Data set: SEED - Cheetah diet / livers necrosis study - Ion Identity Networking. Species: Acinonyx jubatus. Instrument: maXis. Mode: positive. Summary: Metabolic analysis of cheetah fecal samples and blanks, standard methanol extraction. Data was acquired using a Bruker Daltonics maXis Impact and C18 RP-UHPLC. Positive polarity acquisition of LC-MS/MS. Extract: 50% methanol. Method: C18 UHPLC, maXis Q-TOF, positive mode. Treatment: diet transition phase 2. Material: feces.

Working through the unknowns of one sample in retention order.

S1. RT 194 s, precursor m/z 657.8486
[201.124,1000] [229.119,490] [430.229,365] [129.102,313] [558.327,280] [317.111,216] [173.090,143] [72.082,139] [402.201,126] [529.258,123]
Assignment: Small ions: 129.102 C6H13N2O+.

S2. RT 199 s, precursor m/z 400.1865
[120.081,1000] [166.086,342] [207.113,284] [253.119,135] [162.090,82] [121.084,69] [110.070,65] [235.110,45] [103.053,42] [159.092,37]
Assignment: Fragment formulas: 207.113 C11H15N2O2+, 166.086 C9H12NO2+, 120.081 C8H10N+. [M+H]+ of C21H25N3O5; probably Phe-Ser-Phe, NC(Cc1ccccc1)C(=O)NC(CO)C(=O)NC(Cc1ccccc1)C(=O)O or a near isomer. Likely class: Polypeptides.
Possible structures for C21H25N3O5 [M+H]+ (probability): Phe-Ser-Phe, NC(Cc1ccccc1)C(=O)NC(CO)C(=O)NC(Cc1ccccc1)C(=O)O 0.76; none of these 0.24

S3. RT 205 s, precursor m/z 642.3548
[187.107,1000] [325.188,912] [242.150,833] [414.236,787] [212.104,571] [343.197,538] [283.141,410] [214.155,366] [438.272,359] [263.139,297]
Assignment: Candidate ion formulas, none certain: C38H48N3O6+ (94% of fragment height).
